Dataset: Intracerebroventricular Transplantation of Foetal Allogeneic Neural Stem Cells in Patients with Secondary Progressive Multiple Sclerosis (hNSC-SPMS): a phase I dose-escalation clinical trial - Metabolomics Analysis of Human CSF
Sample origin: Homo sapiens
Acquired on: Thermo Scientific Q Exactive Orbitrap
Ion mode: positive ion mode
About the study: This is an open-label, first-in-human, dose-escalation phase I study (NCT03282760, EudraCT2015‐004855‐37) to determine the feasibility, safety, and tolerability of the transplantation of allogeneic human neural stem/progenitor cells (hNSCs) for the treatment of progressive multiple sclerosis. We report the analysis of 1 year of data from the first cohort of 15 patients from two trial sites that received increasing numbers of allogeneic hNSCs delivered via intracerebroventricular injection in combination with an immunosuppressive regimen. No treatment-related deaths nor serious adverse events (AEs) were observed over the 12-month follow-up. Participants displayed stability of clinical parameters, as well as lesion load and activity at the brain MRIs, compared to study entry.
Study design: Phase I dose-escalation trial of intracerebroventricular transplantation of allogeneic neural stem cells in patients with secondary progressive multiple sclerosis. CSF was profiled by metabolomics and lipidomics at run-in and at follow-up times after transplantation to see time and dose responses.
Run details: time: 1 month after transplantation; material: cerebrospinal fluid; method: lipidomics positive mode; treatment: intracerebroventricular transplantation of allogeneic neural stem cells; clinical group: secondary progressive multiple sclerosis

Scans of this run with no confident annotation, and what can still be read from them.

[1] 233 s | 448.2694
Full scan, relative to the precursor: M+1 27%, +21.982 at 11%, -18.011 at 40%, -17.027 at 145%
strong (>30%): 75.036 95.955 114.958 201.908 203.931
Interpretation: Tentative composition C25H38NO6+. A better scan would help confirm this. Much of the strong signal is not assigned to this ion.

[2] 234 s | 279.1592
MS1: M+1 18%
strong (>30%): 149.023 [C8H5O3+]
medium (5-30%): 57.071 [C4H9+] 116.986 134.996
weak (<5%): 71.086 122.843 155.949
Interpretation: [M+H]+ of C16H22O4; best candidate, uncertain: MEHP, CCCCC(CC)COC(=O)c1ccccc1C(=O)O. Likely class: Benzene and substituted derivatives. Confidence 0.54.
Structure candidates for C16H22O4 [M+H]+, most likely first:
  MEHP, CCCCC(CC)COC(=O)c1ccccc1C(=O)O (54%)
  Dibutyl phthalate, CCCCOC(=O)c1ccccc1C(=O)OCCCC (8%)
  Octyl hydrogen phthalate, CCCCCCCCOC(=O)c1ccccc1C(=O)O (6%)
  Diisobutyl phthalate, CC(C)COC(=O)c1ccccc1C(=O)OCC(C)C (4%)
  not listed (28%)

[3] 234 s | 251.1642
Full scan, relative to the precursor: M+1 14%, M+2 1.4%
strong (>30%): 75.045 [C3H7O2+] 135.080 [C9H11O+] 149.024 167.056
medium (5-30%): 107.050 [C7H7O+] 117.055 [C5H9O3+] 117.091 [C6H13O2+] 131.941 251.164 [C15H23O3+ (precursor)]
Interpretation: Tentative composition C15H23O3+. Confidence 0.76.

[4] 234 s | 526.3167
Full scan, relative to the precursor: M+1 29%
strong (>30%): 135.081 [C9H11O+] 166.893 209.117 [C12H17O3+] 251.165 [C15H23O3+]
Interpretation: C31H44NO6+; most likely C31H40O6 as [M+NH4]+. No structure assigned. Likely class: Benzene and substituted derivatives. A better scan would help confirm this. Confidence 0.87.
Structure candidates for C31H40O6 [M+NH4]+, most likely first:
  CC(C)OCC(O)COc1ccc(C(C)(C)c2ccc(OCC(O)COCc3ccccc3)cc2)cc1 (in silico) (17%)
  not listed (83%)

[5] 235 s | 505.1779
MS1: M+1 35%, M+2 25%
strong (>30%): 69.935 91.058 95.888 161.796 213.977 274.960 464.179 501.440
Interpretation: Likely siloxane background ion. A better scan would help confirm this. Confidence 0.93.

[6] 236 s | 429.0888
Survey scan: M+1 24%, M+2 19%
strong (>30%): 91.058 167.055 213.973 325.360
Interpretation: Likely siloxane background ion. A better scan would help confirm this. Confidence 0.93.

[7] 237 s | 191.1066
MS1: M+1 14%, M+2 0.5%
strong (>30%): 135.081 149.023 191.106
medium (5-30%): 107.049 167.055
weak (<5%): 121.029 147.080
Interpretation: Ion formula C12H15O2+; adduct and structure open. Another ion of the same compound would help confirm this. Much of the strong signal is not assigned to this ion.

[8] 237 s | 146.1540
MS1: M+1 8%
strong (>30%): 104.107 [C5H14NO+ (C3H6 lost)] 146.154 [C8H20NO+ (precursor)]
medium (5-30%): 58.066 [C3H8N+ (C5H12O lost)] 76.028 86.097 [C5H12N+ (C3H8O lost)] 98.981 100.112 [C6H14N+ (C2H6O lost)] 101.111 120.034
Interpretation: C8H20NO+; most likely C8H19NO as [M+H]+. No structure assigned. Likely class: Organonitrogen compounds. Confidence 0.86.
Structure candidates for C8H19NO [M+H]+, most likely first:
  N-ethyl-N-propylpropan-1-amine oxide, CCC[N+]([O-])(CC)CCC (31%)
  CCCC[N+](C)([O-])CCC (in silico) (6%)
  not listed (63%)

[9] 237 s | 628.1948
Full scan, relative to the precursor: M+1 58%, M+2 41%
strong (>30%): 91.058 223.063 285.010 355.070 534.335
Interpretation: Likely siloxane background ion. Confidence 0.95.

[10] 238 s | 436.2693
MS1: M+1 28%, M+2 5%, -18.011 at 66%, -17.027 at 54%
strong (>30%): 135.080 [C9H11O+] 209.117 [C12H17O3+]
medium (5-30%): 117.055 [C5H9O3+]
weak (<5%): 113.996 193.960 212.830
Interpretation: Likely CC(C)OCC(O)COc1ccc(C(C)(C)c2ccc(OCC(O)CO)cc2)cc1 (C24H34O6, [M+NH4]+). Likely class: Benzene and substituted derivatives. Confidence 0.78.
Structure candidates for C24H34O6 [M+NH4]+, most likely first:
  CC(C)OCC(O)COc1ccc(C(C)(C)c2ccc(OCC(O)CO)cc2)cc1 (78%)
  not listed (22%)

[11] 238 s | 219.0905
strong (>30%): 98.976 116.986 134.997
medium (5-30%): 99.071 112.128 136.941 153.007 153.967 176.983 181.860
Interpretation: Probably not a sample metabolite as such: calcium adduct ion, CaC8H19O4+. Confidence 0.91. The spectrum may be mixed.

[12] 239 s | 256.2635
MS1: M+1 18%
strong (>30%): 256.263 [C16H34NO+ (precursor)]
medium (5-30%): 88.076 [C4H10NO+]
weak (<5%): 57.071 [C4H9+] 102.092 [C5H12NO+] 107.036
Interpretation: C16H34NO+; most likely C16H33NO as [M+H]+. No structure assigned. Confidence 0.74.
Structure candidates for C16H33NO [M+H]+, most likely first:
  4-Dodecylmorpholine, CCCCCCCCCCCCN1CCOCC1 (30%)
  Palmitamide, CCCCCCCCCCCCCCCC(N)=O (17%)
  not listed (53%)

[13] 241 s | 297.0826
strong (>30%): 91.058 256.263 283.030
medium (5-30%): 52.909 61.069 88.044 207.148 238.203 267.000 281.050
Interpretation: Likely metal adduct ion. Confidence 0.76.

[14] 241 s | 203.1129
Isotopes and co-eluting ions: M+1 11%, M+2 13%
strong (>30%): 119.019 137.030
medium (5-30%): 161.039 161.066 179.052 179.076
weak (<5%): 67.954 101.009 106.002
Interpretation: Probably not a sample metabolite as such: magnesium adduct ion, MgC8H19O4+. Confidence 0.80.

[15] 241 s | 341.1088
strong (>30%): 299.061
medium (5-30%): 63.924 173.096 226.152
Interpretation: Likely siloxane background ion. A better scan would help confirm this. Confidence 0.93.
